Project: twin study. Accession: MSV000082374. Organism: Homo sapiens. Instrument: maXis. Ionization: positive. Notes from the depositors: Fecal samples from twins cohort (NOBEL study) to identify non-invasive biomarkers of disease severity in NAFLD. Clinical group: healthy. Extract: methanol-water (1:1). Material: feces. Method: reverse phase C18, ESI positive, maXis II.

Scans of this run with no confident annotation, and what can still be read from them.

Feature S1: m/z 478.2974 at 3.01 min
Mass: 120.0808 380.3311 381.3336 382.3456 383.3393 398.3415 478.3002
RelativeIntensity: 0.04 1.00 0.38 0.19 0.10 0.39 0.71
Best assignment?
Ion formula probably C27H44NO4S+. Likely class: Steroids and steroid derivatives.
Fragment ions: 478.3002 = C27H44NO4S+ precursor; 398.3415 = C27H44NO+ (SO3 lost); 382.3456 = C27H44N+ (O4S lost); 380.3311 = C27H42N+ (H2O4S lost); 120.0808 = C8H10N+

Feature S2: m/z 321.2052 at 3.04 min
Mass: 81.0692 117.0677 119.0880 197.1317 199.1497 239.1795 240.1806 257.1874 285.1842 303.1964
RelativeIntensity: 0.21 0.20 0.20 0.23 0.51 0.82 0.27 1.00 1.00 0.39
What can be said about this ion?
Likely formula C19H28O4 ([M+H]+, ion C19H29O4+).

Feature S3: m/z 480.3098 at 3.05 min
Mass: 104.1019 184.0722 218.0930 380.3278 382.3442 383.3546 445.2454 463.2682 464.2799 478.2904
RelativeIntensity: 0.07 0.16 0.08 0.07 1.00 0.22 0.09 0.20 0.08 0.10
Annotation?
Ion formula probably C23H47NO7P+. A better scan would help confirm this. Much of the strong signal is not assigned to this ion.

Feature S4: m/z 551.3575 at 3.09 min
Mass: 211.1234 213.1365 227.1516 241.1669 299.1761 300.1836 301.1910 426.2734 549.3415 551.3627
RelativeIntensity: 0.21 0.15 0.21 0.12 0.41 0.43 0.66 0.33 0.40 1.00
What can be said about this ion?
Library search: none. Formula: undetermined.

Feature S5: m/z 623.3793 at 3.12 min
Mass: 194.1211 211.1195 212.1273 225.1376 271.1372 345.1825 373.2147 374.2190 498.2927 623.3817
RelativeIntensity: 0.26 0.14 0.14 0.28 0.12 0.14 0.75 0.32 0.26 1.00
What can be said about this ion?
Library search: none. Formula: undetermined.

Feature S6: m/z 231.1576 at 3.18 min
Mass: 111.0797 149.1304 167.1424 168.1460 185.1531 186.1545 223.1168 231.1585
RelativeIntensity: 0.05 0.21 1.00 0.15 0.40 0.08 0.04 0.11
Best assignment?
Likely formula C12H22O4 ([M+H]+, ion C12H23O4+). A better scan would help confirm this.
Fragment ions: 231.1585 = C12H23O4+ precursor; 185.1531 = C11H21O2+ (CH2O2 lost); 167.1424 = C11H19O+ (CH2O2 + H2O lost); 111.0797 = C7H11O+

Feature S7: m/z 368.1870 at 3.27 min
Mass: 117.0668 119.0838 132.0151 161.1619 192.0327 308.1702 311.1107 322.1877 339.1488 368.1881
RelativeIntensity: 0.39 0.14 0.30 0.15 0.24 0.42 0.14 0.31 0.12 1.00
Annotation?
Ion formula probably C19H30NO4S+. A better scan would help confirm this.

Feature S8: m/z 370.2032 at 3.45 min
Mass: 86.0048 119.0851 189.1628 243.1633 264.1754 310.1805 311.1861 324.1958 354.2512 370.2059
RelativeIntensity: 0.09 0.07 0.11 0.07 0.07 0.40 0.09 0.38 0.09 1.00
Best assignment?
Ion formula probably C19H32NO4S+. A better scan would help confirm this.
